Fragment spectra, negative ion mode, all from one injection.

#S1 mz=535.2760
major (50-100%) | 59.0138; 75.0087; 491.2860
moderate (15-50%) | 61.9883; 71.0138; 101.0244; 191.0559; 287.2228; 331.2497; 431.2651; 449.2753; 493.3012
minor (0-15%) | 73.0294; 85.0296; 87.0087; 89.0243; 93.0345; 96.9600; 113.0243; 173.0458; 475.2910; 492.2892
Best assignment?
Composition C25H43O12-; not identified further. CE 27.5.
Peaks: 59.0138 C2H3O2-; 71.0138 C3H3O2-; 73.0294 C3H5O2-; 75.0087 C2H3O3-; 85.0296 C4H5O2-; 87.0087 C3H3O3-; 89.0243 C3H5O3-; 93.0345 C6H5O-; 101.0244 C4H5O3-; 113.0243 C5H5O3-; 173.0458 C7H9O5-; 191.0559 C7H11O6-; 287.2228 C16H31O4-; 331.2497 C18H35O5-; 431.2651 C22H39O8-

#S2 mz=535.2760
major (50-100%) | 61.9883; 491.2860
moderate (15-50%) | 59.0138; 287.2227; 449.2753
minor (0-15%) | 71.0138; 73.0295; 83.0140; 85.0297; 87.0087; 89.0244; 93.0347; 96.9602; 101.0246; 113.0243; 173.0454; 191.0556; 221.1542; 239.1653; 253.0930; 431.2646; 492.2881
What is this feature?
Composition C25H43O12-; not identified further. CE 27.5.

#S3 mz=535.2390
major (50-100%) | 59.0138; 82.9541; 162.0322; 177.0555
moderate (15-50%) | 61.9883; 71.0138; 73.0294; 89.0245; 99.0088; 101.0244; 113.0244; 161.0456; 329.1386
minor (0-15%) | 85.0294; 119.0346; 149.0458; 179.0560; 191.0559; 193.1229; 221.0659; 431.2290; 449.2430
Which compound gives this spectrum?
Best ion formula, uncertain: C24H39O13-. CE 27.5.
Peaks: 59.0138 C2H3O2-; 71.0138 C3H3O2-; 73.0294 C3H5O2-; 85.0294 C4H5O2-; 89.0245 C3H5O3-; 99.0088 C4H3O3-; 101.0244 C4H5O3-; 113.0244 C5H5O3-; 119.0346 C4H7O4-; 149.0458 C5H9O5-; 161.0456 C6H9O5-; 162.0322 C9H6O3-•; 177.0555 C10H9O3-; 179.0560 C6H11O6-; 191.0559 C7H11O6-; 431.2290 C21H35O9-

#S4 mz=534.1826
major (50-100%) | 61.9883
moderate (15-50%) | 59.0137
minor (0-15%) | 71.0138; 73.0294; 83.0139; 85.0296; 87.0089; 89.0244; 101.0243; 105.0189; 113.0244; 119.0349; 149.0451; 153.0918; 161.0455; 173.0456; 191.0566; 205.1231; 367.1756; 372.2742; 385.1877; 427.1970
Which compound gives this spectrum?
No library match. No confident formula. Small ions: 101.0243 C4H5O3-, 73.0294 C3H5O2-, 71.0138 C3H3O2-, 59.0137 C2H3O2-. CE 27.5.

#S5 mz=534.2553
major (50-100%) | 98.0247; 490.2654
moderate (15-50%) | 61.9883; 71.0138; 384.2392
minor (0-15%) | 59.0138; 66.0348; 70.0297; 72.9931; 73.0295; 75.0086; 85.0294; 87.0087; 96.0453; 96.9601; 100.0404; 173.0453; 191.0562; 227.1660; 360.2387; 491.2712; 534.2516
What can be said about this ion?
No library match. No confident formula. Small ions: 100.0404 C4H6NO2-, 98.0247 C4H4NO2-, 75.0086 C2H3O3-, 73.0295 C3H5O2-, 72.9931 C2HO3-, 71.0138 C3H3O2-, 70.0297 C3H4NO-, 66.0348 C4H4N-, 59.0138 C2H3O2-. CE 27.5.

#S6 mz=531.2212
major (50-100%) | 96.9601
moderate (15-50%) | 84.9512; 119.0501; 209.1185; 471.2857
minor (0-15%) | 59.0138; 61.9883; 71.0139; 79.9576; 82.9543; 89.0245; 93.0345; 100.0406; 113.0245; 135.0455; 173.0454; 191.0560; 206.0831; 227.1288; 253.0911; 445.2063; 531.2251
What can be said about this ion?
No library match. No confident formula. Small ions: 119.0501 C8H7O-, 59.0138 C2H3O2-. CE 27.5.

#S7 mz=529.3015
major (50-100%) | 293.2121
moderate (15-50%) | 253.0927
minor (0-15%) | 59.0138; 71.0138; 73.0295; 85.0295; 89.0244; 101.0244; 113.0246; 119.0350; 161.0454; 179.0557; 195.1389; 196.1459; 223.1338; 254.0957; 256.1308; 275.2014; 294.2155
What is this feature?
Composition C27H45O10-; not identified further. CE 27.5.

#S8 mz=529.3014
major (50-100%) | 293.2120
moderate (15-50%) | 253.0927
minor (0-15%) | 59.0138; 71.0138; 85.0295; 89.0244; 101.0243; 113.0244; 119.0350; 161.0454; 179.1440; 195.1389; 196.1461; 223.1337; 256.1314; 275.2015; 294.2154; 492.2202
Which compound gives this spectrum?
Composition C27H45O10-; not identified further. CE 27.5.

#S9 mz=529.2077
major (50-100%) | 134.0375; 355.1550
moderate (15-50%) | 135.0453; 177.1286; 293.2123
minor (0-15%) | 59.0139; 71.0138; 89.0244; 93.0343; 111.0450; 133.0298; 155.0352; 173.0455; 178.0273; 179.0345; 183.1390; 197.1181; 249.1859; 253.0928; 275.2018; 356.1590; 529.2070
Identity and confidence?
C28H33O10-; most likely C28H34O10 as [M-H]-. No structure assigned. CE 27.5.

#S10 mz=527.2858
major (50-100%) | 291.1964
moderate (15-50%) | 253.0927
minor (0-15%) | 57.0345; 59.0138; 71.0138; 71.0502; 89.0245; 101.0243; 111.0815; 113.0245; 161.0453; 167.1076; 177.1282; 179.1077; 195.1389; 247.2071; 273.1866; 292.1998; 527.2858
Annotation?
C27H43O10-; most likely C27H44O10 as [M-H]-. No structure assigned. CE 27.5.

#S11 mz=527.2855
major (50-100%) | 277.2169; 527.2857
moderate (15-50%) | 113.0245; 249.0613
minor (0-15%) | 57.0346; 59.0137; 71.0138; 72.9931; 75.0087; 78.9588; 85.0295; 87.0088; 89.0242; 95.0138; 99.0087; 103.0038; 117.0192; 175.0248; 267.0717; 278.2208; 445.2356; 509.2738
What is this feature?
C27H43O10-; most likely C27H44O10 as [M-H]-. No structure assigned. CE 27.5.

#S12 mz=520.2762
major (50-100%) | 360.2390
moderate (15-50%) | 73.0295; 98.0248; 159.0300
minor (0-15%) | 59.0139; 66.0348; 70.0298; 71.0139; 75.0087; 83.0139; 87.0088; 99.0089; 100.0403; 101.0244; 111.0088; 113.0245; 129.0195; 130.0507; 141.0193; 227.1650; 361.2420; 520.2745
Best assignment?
Composition C24H42NO11-; not identified further. CE 27.5.
Peaks: 70.0298 C3H4NO-; 71.0139 C3H3O2-; 73.0295 C3H5O2-; 75.0087 C2H3O3-; 87.0088 C3H3O3-; 98.0248 C4H4NO2-; 99.0089 C4H3O3-; 100.0403 C4H6NO2-; 101.0244 C4H5O3-; 111.0088 C5H3O3-; 129.0195 C5H5O4-; 159.0300 C6H7O5-; 227.1650 C13H23O3-; 520.2745 C24H42NO11- (precursor)

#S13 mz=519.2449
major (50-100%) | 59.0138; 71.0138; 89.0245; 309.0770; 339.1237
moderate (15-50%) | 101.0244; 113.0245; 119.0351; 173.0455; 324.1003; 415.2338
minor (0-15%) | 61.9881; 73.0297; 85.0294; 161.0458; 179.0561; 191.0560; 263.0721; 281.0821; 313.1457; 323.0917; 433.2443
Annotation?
C24H39O12-; most likely C24H40O12 as [M-H]-. No structure assigned. CE 27.5.
Peaks: 59.0138 C2H3O2-; 71.0138 C3H3O2-; 73.0297 C3H5O2-; 85.0294 C4H5O2-; 89.0245 C3H5O3-; 101.0244 C4H5O3-; 113.0245 C5H5O3-; 119.0351 C4H7O4-; 161.0458 C6H9O5-; 173.0455 C7H9O5-; 179.0561 C6H11O6-; 191.0560 C7H11O6-; 263.0721 C17H11O3-; 281.0821 C17H13O4-; 415.2338 C21H35O8-

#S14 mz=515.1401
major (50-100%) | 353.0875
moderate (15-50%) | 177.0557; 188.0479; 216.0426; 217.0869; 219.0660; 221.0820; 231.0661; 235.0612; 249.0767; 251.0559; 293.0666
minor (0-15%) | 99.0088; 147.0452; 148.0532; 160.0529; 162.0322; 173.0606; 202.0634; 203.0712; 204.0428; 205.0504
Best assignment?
C22H27O14-; most likely C22H28O14 as [M-H]-. No structure assigned. CE 27.5.
Peaks: 99.0088 C4H3O3-; 147.0452 C9H7O2-; 160.0529 C10H8O2-•; 162.0322 C9H6O3-•; 173.0606 C11H9O2-; 177.0557 C10H9O3-; 188.0479 C11H8O3-•; 202.0634 C12H10O3-•; 203.0712 C12H11O3-; 204.0428 C11H8O4-•; 205.0504 C11H9O4-; 216.0426 C12H8O4-•; 217.0869 C13H13O3-; 219.0660 C12H11O4-; 221.0820 C12H13O4-; 231.0661 C13H11O4-; 235.0612 C12H11O5-; 249.0767 C13H13O5-; 251.0559 C12H11O6-

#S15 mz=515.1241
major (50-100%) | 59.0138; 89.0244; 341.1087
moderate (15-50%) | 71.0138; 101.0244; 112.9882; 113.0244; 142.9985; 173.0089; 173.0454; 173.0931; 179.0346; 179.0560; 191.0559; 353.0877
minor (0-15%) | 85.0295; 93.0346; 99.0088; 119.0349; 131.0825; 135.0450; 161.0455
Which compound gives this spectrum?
C18H27O17-; most likely C18H28O17 as [M-H]-. No structure assigned. CE 27.5.
Peaks: 59.0138 C2H3O2-; 71.0138 C3H3O2-; 85.0295 C4H5O2-; 89.0244 C3H5O3-; 93.0346 C6H5O-; 99.0088 C4H3O3-; 101.0244 C4H5O3-; 112.9882 C4HO4-; 113.0244 C5H5O3-; 119.0349 C4H7O4-; 135.0450 C8H7O2-; 142.9985 C5H3O5-; 161.0455 C6H9O5-; 173.0089 C6H5O6-; 173.0454 C7H9O5-; 179.0346 C9H7O4-; 179.0560 C6H11O6-; 191.0559 C7H11O6-

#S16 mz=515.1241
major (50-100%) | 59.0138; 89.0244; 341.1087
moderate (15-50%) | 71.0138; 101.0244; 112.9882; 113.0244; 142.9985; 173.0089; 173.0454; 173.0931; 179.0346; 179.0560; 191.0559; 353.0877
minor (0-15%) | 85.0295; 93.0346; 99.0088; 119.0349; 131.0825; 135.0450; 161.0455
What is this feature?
C18H27O17-; most likely C18H28O17 as [M-H]-. No structure assigned. CE 27.5.
Peaks: 59.0138 C2H3O2-; 71.0138 C3H3O2-; 85.0295 C4H5O2-; 89.0244 C3H5O3-; 93.0346 C6H5O-; 99.0088 C4H3O3-; 101.0244 C4H5O3-; 112.9882 C4HO4-; 113.0244 C5H5O3-; 119.0349 C4H7O4-; 135.0450 C8H7O2-; 142.9985 C5H3O5-; 161.0455 C6H9O5-; 173.0089 C6H5O6-; 173.0454 C7H9O5-; 179.0346 C9H7O4-; 179.0560 C6H11O6-; 191.0559 C7H11O6-

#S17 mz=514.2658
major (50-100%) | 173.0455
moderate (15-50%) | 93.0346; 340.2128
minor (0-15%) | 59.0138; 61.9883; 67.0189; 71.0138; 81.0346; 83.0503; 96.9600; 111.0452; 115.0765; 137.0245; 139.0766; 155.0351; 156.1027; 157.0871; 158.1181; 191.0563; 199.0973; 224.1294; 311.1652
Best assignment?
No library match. No confident formula. Small ions: 157.0871 C8H13O3-, 111.0452 C6H7O2-, 93.0346 C6H5O-, 83.0503 C5H7O-. CE 27.5.

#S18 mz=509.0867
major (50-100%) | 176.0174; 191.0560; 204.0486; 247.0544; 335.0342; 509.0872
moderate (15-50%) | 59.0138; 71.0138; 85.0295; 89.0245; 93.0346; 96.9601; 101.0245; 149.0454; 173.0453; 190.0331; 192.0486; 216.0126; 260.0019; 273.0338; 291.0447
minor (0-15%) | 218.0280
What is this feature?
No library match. No confident formula. Small ions: 101.0245 C4H5O3-, 93.0346 C6H5O-, 89.0245 C3H5O3-, 85.0295 C4H5O2-, 71.0138 C3H3O2-, 59.0138 C2H3O2-. CE 27.5.

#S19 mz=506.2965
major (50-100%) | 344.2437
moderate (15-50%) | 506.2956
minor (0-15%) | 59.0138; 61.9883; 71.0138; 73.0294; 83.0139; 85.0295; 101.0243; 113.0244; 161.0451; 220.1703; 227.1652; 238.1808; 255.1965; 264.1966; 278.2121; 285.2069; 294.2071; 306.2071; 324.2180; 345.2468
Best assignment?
Composition C24H44NO10-; not identified further. CE 27.5.

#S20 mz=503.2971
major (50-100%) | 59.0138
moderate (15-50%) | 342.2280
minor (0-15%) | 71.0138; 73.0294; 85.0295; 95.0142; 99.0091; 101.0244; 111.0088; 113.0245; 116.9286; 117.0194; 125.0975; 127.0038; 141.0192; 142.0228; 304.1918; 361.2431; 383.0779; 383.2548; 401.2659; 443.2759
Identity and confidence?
Best ion formula, uncertain: C24H43N2O9-. CE 27.5.
Peaks: 59.0138 C2H3O2-; 71.0138 C3H3O2-; 73.0294 C3H5O2-; 101.0244 C4H5O3-; 141.0192 C6H5O4-; 401.2659 C20H37N2O6-

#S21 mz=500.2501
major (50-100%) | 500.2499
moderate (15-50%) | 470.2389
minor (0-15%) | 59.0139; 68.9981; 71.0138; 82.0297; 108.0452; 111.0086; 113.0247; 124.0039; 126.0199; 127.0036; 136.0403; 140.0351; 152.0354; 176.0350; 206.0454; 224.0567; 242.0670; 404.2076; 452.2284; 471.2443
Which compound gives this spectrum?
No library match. No confident formula. Small ions: 152.0354 C7H6NO3-, 127.0036 C5H3O4-, 126.0199 C5H4NO3-, 113.0247 C5H5O3-, 111.0086 C5H3O3-, 71.0138 C3H3O2-, 59.0139 C2H3O2-. CE 27.5.

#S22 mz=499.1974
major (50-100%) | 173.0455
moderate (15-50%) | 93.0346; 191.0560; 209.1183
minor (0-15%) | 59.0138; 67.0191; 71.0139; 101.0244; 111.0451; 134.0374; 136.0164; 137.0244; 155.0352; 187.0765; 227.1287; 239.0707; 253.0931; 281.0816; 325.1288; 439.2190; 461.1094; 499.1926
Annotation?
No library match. No confident formula. Small ions: 93.0346 C6H5O-, 71.0139 C3H3O2-, 59.0138 C2H3O2-. CE 27.5.

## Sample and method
Source given for the study: Broussonetia papyrifera
MS platform: Q Exactive
Data set: Reference metabolome of Broussonetia papyrifera, several tissues, redundant spectra removed
